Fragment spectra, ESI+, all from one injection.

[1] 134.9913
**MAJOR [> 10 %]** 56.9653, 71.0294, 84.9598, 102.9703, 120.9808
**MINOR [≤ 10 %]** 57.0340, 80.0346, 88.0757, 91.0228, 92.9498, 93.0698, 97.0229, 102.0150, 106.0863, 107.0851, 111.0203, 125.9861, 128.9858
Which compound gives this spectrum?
Likely inorganic or metal-containing ion. This scan alone may not settle the call. Estimated probability 0.78. tR 4.8 min.

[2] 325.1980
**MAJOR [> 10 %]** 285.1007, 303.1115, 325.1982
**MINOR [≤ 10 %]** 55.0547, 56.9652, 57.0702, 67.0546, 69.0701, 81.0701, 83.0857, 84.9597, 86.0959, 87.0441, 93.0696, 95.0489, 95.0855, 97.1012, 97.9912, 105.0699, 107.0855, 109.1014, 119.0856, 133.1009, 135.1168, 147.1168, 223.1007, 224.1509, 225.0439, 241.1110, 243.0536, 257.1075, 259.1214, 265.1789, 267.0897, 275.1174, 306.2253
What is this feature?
Best ion formula, uncertain: C16H30NaO5+. This scan alone may not settle the call. tR 4.8 min.

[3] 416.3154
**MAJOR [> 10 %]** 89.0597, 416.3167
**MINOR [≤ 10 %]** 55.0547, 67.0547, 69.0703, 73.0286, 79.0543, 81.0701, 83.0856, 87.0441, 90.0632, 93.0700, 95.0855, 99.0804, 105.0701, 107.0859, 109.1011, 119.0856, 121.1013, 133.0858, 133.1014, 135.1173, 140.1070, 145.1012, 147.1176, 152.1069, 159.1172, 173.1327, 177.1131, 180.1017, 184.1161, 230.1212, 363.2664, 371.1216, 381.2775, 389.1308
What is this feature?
Best ion formula, uncertain: C26H42NO3+. Estimated probability 0.63. tR 4.8 min.
Peak formulas, by exact mass: 55.0547 = C4H7+ | 67.0547 = C5H7+ | 69.0703 = C5H9+ | 73.0286 = C3H5O2+ | 81.0701 = C6H9+ | 83.0856 = C6H11+ | 87.0441 = C4H7O2+ | 93.0700 = C7H9+ | 95.0855 = C7H11+ | 109.1011 = C8H13+ | 119.0856 = C9H11+ | 121.1013 = C9H13+ | 140.1070 = C8H14NO+ | 147.1176 = C11H15+ | 152.1069 = C9H14NO+ | 159.1172 = C12H15+ | 173.1327 = C13H17+ | 180.1017 = C10H14NO2+ | 381.2775 = C26H37O2+ (loss of H2O + NH3) | 416.3167 = C26H42NO3+ (precursor)

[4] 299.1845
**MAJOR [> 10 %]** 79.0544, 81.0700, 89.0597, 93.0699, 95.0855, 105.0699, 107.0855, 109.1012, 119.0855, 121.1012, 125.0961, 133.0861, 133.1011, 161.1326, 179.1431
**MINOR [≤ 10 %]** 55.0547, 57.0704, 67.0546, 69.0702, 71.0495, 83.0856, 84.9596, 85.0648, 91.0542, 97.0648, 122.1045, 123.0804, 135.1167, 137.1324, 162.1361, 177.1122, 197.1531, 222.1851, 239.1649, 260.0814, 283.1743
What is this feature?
C16H27O5+; most likely C16H26O5 as [M+H]+. No structure assigned. Estimated probability 0.75. tR 4.8 min.
Peak formulas, by exact mass: 55.0547 = C4H7+ | 67.0546 = C5H7+ | 69.0702 = C5H9+ | 71.0495 = C4H7O+ | 79.0544 = C6H7+ | 81.0700 = C6H9+ | 89.0597 = C4H9O2+ | 91.0542 = C7H7+ | 93.0699 = C7H9+ | 95.0855 = C7H11+ | 97.0648 = C6H9O+ | 105.0699 = C8H9+ | 107.0855 = C8H11+ | 109.1012 = C8H13+ | 119.0855 = C9H11+ | 121.1012 = C9H13+ | 123.0804 = C8H11O+ | 125.0961 = C8H13O+ | 135.1167 = C10H15+ | 161.1326 = C12H17+ | 179.1431 = C12H19O+ | 239.1649 = C14H23O3+ (loss of C2H4O2)

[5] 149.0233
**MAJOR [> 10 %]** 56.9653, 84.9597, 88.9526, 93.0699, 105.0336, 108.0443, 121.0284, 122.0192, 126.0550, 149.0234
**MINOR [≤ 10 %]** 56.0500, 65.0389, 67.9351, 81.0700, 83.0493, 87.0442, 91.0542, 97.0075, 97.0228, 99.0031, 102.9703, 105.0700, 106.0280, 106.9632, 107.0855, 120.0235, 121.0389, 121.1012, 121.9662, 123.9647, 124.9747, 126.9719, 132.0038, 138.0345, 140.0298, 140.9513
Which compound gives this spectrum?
Composition C8H5O3+; not identified further. This scan alone may not settle the call. tR 4.8 min.

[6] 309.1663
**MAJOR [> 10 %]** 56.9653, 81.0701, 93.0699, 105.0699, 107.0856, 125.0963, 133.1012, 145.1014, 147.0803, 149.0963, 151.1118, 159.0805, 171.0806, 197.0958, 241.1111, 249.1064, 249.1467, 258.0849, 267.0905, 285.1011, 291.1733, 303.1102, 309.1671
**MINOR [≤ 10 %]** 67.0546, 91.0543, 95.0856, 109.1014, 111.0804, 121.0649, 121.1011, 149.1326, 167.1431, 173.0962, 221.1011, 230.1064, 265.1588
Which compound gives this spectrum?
Best ion formula, uncertain: C15H26NaO5+. This scan alone may not settle the call. Estimated probability 0.62. tR 4.8 min.
Peak formulas, by exact mass: 67.0546 = C5H7+ | 81.0701 = C6H9+ | 91.0543 = C7H7+ | 93.0699 = C7H9+ | 95.0856 = C7H11+ | 105.0699 = C8H9+ | 107.0856 = C8H11+ | 109.1014 = C8H13+ | 111.0804 = C7H11O+ | 121.0649 = C8H9O+ | 121.1011 = C9H13+ | 125.0963 = C8H13O+ | 145.1014 = C11H13+ | 147.0803 = C10H11O+ | 149.0963 = C10H13O+ | 149.1326 = C11H17+ | 151.1118 = C10H15O+ | 159.0805 = C11H11O+ | 167.1431 = C11H19O+ | 171.0806 = C12H11O+ | 173.0962 = C12H13O+ | 249.1467 = C13H22NaO3+ (loss of C2H4O2) | 309.1671 = C15H26NaO5+ (precursor)

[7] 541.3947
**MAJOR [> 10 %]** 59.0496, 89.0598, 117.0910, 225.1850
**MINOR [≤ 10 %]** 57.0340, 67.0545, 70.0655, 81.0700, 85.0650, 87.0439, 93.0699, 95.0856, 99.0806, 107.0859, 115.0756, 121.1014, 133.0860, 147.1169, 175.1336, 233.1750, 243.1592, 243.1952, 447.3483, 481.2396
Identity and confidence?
[M+H]+ of C27H56O10, probably PPG (9), CC(O)COC(C)COC(C)COC(C)COC(C)COC(C)COC(C)COC(C)COC(C)CO. Class: Organooxygen compounds. Estimated probability 0.87. tR 4.9 min.
Peak formulas, by exact mass: 57.0340 = C3H5O+ | 59.0496 = C3H7O+ | 81.0700 = C6H9+ | 85.0650 = C5H9O+ | 89.0598 = C4H9O2+ (piece *COC(C)CO) | 93.0699 = C7H9+ | 95.0856 = C7H11+ | 115.0756 = C6H11O2+ | 117.0910 = C6H13O2+ | 121.1014 = C9H13+ | 175.1336 = C9H19O3+ | 225.1850 = C14H25O2+ | 243.1592 = C13H23O4+ | 243.1952 = C14H27O3+
Chance of each structure for C27H56O10 [M+H]+: PPG (9), CC(O)COC(C)COC(C)COC(C)COC(C)COC(C)COC(C)COC(C)COC(C)CO (0.87) | not listed (0.13)

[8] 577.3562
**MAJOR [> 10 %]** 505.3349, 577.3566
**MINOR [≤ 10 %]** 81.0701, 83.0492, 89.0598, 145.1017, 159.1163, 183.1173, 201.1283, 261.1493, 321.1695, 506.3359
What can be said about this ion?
Small ions: 89.0598 C4H9O2+, 83.0492 C5H7O+. tR 4.9 min.

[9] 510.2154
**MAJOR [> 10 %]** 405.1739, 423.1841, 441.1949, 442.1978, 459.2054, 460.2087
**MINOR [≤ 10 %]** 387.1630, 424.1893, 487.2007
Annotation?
Ranked ion formulas (unconfirmed): C25H36NO8S+ (91% of fragment height). If right, neutral C25H35NO8S, [M+H]+. If C25H36NO8S+: main product ions: 441.1949 C22H33O7S+, 423.1841 C22H31O6S+, 405.1739 C22H29O5S+, 387.1630 C22H27O4S+. tR 4.9 min.

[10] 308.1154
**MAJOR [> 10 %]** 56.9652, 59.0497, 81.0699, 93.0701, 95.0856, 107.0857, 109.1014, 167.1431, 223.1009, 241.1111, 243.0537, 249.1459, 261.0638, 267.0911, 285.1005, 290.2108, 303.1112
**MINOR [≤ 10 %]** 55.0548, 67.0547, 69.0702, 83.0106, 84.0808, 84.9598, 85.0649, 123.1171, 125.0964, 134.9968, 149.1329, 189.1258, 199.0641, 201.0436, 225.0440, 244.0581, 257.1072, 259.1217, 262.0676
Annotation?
Small ions: 167.1431 C11H19O+, 149.1329 C11H17+, 125.0964 C8H13O+, 123.1171 C9H15+, 109.1014 C8H13+, 107.0857 C8H11+, 95.0856 C7H11+, 93.0701 C7H9+, 81.0699 C6H9+, 69.0702 C5H9+, 67.0547 C5H7+, 59.0497 C3H7O+. tR 4.9 min.

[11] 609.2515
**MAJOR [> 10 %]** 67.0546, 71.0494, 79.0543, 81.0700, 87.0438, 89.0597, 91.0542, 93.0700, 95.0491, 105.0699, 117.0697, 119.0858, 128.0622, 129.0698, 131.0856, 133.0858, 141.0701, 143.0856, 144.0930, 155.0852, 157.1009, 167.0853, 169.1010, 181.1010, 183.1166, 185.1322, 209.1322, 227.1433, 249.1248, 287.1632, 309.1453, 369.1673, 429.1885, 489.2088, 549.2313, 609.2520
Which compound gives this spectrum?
C28H42NaO13+; most likely C28H42O13 as [M+Na]+. No structure assigned. Estimated probability 0.84. tR 4.9 min.
Peak formulas, by exact mass: 67.0546 = C5H7+ | 71.0494 = C4H7O+ | 79.0543 = C6H7+ | 81.0700 = C6H9+ | 87.0438 = C4H7O2+ | 89.0597 = C4H9O2+ | 91.0542 = C7H7+ | 93.0700 = C7H9+ | 95.0491 = C6H7O+ | 105.0699 = C8H9+ | 117.0697 = C9H9+ | 119.0858 = C9H11+ | 128.0622 = C10H8+• | 129.0698 = C10H9+ | 131.0856 = C10H11+ | 141.0701 = C11H9+ | 143.0856 = C11H11+ | 144.0930 = C11H12+• | 155.0852 = C12H11+ | 157.1009 = C12H13+ | 167.0853 = C13H11+ | 169.1010 = C13H13+ | 181.1010 = C14H13+ | 183.1166 = C14H15+ | 185.1322 = C14H17+ | 209.1322 = C16H17+ | 227.1433 = C16H19O+ | 249.1248 = C16H18NaO+ | 287.1632 = C18H23O3+ | 309.1453 = C18H22NaO3+ | 369.1673 = C20H26NaO5+ | 429.1885 = C22H30NaO7+ | 489.2088 = C24H34NaO9+ | 549.2313 = C26H38NaO11+ (loss of C2H4O2) | 609.2520 = C28H42NaO13+ (precursor)

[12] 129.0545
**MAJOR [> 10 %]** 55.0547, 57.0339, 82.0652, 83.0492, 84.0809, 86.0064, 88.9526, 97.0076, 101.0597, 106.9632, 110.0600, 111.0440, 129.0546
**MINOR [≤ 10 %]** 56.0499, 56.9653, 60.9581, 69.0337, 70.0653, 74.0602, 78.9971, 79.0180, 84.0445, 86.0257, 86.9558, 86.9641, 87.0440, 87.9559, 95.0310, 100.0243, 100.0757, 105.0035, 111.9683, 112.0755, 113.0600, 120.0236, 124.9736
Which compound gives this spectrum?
Neutral losses: H2O to 111.0440, CO to 101.0597, CH2O2 to 83.0492, C2H2O3 to 55.0547. Small ions: 111.0440 C6H7O2+, 101.0597 C5H9O2+, 87.0440 C4H7O2+, 84.0445 C4H6NO+, 83.0492 C5H7O+, 57.0339 C3H5O+, 56.0499 C3H6N+, 55.0547 C4H7+. tR 4.9 min.

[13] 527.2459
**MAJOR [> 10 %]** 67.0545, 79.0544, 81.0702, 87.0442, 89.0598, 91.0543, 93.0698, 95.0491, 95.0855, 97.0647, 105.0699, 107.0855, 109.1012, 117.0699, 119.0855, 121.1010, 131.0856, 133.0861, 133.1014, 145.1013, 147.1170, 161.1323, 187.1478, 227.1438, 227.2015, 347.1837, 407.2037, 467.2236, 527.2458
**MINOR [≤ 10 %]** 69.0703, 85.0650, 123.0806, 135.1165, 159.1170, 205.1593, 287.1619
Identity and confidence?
Neutral losses: C6H12O6 to 347.1837. Small ions: 161.1323 C12H17+, 159.1170 C12H15+, 147.1170 C11H15+, 145.1013 C11H13+, 135.1165 C10H15+, 131.0856 C10H11+, 123.0806 C8H11O+, 121.1010 C9H13+, 119.0855 C9H11+, 117.0699 C9H9+, 109.1012 C8H13+, 107.0855 C8H11+, 105.0699 C8H9+, 97.0647 C6H9O+, 95.0855 C7H11+, 95.0491 C6H7O+, 93.0698 C7H9+, 91.0543 C7H7+, 89.0598 C4H9O2+, 87.0442 C4H7O2+, 85.0650 C5H9O+, 81.0702 C6H9+, 79.0544 C6H7+, 69.0703 C5H9+, 67.0545 C5H7+. Often a marker: 91.0543 (benzyl or tropylium), 89.0598 (polyethylene glycol unit); isomers are possible. Ranked ion formulas (unconfirmed): C24H40NaO11+ (94% of fragment height). tR 4.9 min.

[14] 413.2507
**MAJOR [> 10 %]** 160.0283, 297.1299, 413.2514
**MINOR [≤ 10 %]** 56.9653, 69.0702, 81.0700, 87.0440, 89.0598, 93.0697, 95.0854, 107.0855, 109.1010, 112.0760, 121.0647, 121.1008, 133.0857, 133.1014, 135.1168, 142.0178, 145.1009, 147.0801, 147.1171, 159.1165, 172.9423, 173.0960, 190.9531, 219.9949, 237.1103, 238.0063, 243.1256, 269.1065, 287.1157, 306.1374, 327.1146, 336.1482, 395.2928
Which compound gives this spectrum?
Small ions: 159.1165 C12H15+, 147.1171 C11H15+, 145.1009 C11H13+, 135.1168 C10H15+, 121.1008 C9H13+, 121.0647 C8H9O+, 112.0760 C6H10NO+, 109.1010 C8H13+, 107.0855 C8H11+, 95.0854 C7H11+, 93.0697 C7H9+, 89.0598 C4H9O2+, 87.0440 C4H7O2+, 81.0700 C6H9+, 69.0702 C5H9+. Often a marker: 89.0598 (polyethylene glycol unit); isomers are possible. tR 4.9 min.

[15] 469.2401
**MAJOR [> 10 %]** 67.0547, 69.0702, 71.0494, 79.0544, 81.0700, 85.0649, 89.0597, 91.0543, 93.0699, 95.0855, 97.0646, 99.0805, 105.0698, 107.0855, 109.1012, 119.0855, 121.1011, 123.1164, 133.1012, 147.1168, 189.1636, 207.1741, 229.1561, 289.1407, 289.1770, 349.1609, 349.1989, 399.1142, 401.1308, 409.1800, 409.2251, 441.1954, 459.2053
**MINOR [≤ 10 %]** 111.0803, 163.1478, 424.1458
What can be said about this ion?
Neutral losses: C6H12O6 to 289.1770. Small ions: 163.1478 C12H19+, 147.1168 C11H15+, 123.1164 C9H15+, 121.1011 C9H13+, 119.0855 C9H11+, 111.0803 C7H11O+, 109.1012 C8H13+, 107.0855 C8H11+, 105.0698 C8H9+, 99.0805 C6H11O+, 97.0646 C6H9O+, 95.0855 C7H11+, 93.0699 C7H9+, 91.0543 C7H7+, 89.0597 C4H9O2+, 85.0649 C5H9O+, 81.0700 C6H9+, 79.0544 C6H7+, 71.0494 C4H7O+, 69.0702 C5H9+, 67.0547 C5H7+. Often a marker: 91.0543 (benzyl or tropylium), 89.0597 (polyethylene glycol unit); isomers are possible. tR 4.9 min.

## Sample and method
Sample origin: Homo sapiens
Acquired on: Q Exactive
Study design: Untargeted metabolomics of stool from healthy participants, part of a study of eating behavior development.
Material: stool
Method: C18 RP-UHPLC, Q Exactive, positive mode
Clinical group: healthy
Extract: ethanol-water (9:1)
Title: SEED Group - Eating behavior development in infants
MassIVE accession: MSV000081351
